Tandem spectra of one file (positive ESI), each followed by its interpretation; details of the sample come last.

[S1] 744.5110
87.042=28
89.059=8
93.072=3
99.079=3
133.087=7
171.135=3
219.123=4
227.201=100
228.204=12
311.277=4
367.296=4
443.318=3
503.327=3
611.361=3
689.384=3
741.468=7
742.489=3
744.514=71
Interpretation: Ion formula probably C36H74NO14+. This scan alone may not settle the call. RT = 6.8 min

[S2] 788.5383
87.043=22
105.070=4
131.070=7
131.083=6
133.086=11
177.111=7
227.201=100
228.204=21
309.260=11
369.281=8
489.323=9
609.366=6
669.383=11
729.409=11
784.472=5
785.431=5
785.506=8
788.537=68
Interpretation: Assigned ions: 227.201 C14H27O2+, 133.086 C6H13O3+, 131.070 C6H11O3+, 87.043 C4H7O2+. [M+NH4]+ of C38H74O15; a weak lead is CCCCCCCCCCCC(=O)OCCOCCOCCOCCOCCOCCOCCOCCOCCOCCOCCOCCOC(C)=O or something close to it. Class: Fatty Acyls. RT = 6.8 min.
Structure candidates for C38H74O15 [M+NH4]+, most likely first: CCCCCCCCCCCC(=O)OCCOCCOCCOCCOCCOCCOCCOCCOCCOCCOCCOCCOC(C)=O: 0.68; CCCCCCCCCCCC(=O)OCCOCCOCCOCCOCCOCCOCCOCCOCCOCCOCCOCCC(=O)OC: 0.04; other: 0.28

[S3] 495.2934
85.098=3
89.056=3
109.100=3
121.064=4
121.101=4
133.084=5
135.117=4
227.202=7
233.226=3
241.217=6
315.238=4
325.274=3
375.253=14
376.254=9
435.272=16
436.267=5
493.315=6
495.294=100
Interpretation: Ion formula probably C25H44NaO8+. This scan alone may not settle the call. RT = 6.8 min

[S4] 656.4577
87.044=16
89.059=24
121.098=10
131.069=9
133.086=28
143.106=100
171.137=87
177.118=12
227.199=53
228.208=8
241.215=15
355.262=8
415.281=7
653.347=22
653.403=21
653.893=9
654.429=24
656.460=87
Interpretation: Fragments: 227.199 C14H27O2+, 171.137 C10H19O2+, 143.106 C8H15O2+. [M+NH4]+ of C32H62O12; a weak lead is CCCCCCCC(=O)OCCOCCOCCOCCOCCOCCOCCOCCOCCOC(=O)CCCCC or something close to it. Class: Fatty Acyls. RT = 6.7 min.
Structure candidates for C32H62O12 [M+NH4]+, most likely first: CCCCCCCC(=O)OCCOCCOCCOCCOCCOCCOCCOCCOCCOC(=O)CCCCC: 0.41; CCCCCC(=O)OCCOCCOCCOCCOCCOCCOCCOCCOCCOC(=O)C(CC)CCCC: 0.17; CCCCCCCCCCCC(=O)OCCOCCOCCOCCOCCOCCOCCOCCOCCOC(C)=O: 0.04; other: 0.38

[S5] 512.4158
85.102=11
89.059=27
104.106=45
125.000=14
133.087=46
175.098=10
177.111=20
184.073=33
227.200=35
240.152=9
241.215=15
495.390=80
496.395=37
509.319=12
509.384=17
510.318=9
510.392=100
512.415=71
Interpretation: Losses from the precursor: NH3 to 495.390. Small ions: 133.087 C6H13O3+, 104.106 C5H14NO+, 89.059 C4H9O2+. RT = 6.7 min

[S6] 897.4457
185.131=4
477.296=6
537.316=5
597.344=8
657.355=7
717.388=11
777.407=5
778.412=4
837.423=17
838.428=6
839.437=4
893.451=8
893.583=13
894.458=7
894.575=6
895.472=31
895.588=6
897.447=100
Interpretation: Ion formula probably C43H70NaO18+. This scan alone may not settle the call. RT = 6.6 min

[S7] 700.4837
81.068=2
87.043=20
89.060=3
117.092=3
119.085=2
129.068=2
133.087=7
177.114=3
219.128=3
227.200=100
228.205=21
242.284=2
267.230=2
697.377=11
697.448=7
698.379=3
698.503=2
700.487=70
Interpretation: [M+NH4]+ of C34H66O13; probably CCCCCCCCCCCC(=O)OCCOCCOCCOCCOCCOCCOCCOCCOCCOCCOC(C)=O or a near isomer. Class: Fatty Acyls. RT = 6.8 min.
Structure candidates for C34H66O13 [M+NH4]+, most likely first: CCCCCCCCCCCC(=O)OCCOCCOCCOCCOCCOCCOCCOCCOCCOCCOC(C)=O: 0.75; other: 0.25

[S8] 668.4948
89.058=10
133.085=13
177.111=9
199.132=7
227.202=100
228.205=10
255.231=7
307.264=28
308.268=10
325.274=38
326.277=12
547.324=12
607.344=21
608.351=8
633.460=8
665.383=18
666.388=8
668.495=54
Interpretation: Ion formula probably C34H70NO11+. The call may need more than this one scan. RT = 6.8 min

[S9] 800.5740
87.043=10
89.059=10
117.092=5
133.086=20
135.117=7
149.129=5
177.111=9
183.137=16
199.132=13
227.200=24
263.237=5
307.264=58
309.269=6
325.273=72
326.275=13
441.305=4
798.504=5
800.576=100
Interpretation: Small ions: 135.117 C10H15+, 89.059 C4H9O2+, 87.043 C4H7O2+. RT = 6.8 min

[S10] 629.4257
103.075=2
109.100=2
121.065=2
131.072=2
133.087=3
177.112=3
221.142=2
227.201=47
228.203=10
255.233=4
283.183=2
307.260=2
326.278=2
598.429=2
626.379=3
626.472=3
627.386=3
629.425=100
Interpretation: Ion formula probably C34H61O10+. This scan alone may not settle the call. RT = 6.8 min.
Structure candidates for C34H60O10 [M+H]+, most likely first: CCCCCCCCCCCC(=O)OCCOCCOCCOCCOCCOCCOCCOCCOc1ccccc1: 0.11; other: 0.89

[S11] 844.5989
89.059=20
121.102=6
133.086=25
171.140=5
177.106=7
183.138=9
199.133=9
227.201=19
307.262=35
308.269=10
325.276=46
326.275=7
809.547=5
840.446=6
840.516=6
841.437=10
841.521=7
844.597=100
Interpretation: Ion formula probably C42H86NO15+. This ion alone may not settle the call. RT = 6.7 min

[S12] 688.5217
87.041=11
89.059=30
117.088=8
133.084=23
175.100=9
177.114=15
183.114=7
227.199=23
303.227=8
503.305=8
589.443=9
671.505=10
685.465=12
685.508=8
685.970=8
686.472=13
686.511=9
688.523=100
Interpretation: The ion is C34H74NO12+. This scan alone may not settle the call. RT = 6.6 min

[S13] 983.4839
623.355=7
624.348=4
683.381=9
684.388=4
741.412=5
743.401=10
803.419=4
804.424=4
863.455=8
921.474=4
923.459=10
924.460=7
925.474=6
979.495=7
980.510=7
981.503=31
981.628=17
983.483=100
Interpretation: Ion formula probably C47H76NaO20+. This scan alone may not settle the call. RT = 6.7 min

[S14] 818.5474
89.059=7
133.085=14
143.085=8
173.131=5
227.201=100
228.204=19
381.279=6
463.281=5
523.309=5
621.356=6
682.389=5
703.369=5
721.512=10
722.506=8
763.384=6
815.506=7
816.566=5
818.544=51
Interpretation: C39H80NO16+; most likely C39H76O16 as [M+NH4]+. No structure assigned. This scan alone may not settle the call. RT = 6.7 min.
Structure candidates for C39H76O16 [M+NH4]+, most likely first: CCCCCCCCCCCC(=O)OCCOCCOCCOCCOCCOCCOCCOCCOCCOCCOCCOCCOCC(=O)OC: 0.30; CCCCCCCCCCCC(=O)OCCOCCOCCOCCOCCOCCOCCOCCOCCOCCOCCOCCOCCC(=O)O: 0.18; other: 0.52

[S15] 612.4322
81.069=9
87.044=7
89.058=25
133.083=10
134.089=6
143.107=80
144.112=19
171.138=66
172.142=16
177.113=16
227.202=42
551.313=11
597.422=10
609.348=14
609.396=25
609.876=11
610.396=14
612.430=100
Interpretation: Ion formula probably C30H62NO11+. This scan alone may not settle the call. RT = 6.7 min

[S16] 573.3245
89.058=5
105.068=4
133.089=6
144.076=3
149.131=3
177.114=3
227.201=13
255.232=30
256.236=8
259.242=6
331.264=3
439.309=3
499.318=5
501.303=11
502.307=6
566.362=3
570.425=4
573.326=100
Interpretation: Unknown. RT = 6.8 min

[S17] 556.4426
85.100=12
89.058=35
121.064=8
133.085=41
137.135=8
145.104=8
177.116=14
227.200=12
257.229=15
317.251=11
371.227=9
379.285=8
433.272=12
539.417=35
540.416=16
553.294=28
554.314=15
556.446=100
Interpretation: Losses from the precursor: NH3 to 539.417. Small ions: 85.100 C6H13+. RT = 6.7 min

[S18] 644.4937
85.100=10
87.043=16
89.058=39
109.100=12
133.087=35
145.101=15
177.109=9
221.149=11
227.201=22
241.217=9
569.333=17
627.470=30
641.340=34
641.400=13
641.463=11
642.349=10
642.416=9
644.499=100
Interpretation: Small ions: 145.101 C11H13+, 109.100 C8H13+, 87.043 C4H7O2+. RT = 6.7 min

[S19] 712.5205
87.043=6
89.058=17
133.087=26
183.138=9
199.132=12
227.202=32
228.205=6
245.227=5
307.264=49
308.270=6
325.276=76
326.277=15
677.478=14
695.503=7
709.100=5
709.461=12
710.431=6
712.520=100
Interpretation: Ion formula probably C36H74NO12+. This scan alone may not settle the call. RT = 6.8 min

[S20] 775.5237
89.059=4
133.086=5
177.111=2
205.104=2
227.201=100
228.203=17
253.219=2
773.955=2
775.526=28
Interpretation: Peaks explained: 227.201 C14H27O2+, 133.086 C6H13O3+, 89.059 C4H9O2+. [M+H]+ of C41H74O13; a weak lead is CCCCCCCCCCCC(=O)OCCOCCOCCOCCOCCOCCOCCOCCOCCOCCOCCOCc1ccccc1 or something close to it. RT = 6.7 min

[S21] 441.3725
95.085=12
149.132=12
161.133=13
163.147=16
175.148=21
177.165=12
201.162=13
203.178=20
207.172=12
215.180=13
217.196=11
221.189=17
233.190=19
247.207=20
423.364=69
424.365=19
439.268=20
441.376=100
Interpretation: Ranked ion formulas (unconfirmed): C30H49O2+ (score 0.96, explains 66%). If C30H49O2+: main product ions: 423.364 C30H47O+, 233.190 C16H25O+, 221.189 C15H25O+, 203.178 C15H23+, 175.148 C13H19+, 163.147 C12H19+. RT = 6.7 min

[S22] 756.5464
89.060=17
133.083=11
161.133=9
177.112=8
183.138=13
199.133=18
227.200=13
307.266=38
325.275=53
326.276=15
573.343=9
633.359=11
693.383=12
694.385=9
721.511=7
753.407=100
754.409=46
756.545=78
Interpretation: Fragments: 227.200 C14H27O2+, 199.133 C11H19O3+, 89.060 C4H9O2+. Ion formula probably C38H78NO13+. RT = 6.8 min

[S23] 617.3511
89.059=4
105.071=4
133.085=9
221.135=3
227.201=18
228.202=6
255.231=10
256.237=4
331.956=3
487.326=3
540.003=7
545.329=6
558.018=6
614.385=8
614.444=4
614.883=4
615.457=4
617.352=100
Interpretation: Small ions: 105.071 C8H9+, 89.059 C4H9O2+. RT = 6.8 min

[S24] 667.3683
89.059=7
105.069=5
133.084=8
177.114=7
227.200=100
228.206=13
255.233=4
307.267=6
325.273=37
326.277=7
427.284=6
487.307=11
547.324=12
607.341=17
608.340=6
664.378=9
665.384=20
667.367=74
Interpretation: Losses from the precursor: C6H12O6 to 487.307. Small ions: 89.059 C4H9O2+. RT = 6.8 min

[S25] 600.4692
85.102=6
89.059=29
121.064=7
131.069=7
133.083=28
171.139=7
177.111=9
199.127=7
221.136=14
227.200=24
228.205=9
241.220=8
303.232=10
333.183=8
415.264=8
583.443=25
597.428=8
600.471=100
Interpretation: Fragments: 583.443 C30H63O10+, 89.059 C4H9O2+. [M+NH4]+ of C30H62O10; a weak lead is Polidocanol, CCCCCCCCCCCCOCCOCCOCCOCCOCCOCCOCCOCCOCCO or something close to it. RT = 6.7 min

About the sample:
Sample origin: Homo sapiens
Acquired on: maXis
Study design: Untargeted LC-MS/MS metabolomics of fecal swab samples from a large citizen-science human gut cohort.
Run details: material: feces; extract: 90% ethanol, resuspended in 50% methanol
Dataset: AmericanGut3K dataset
Accession: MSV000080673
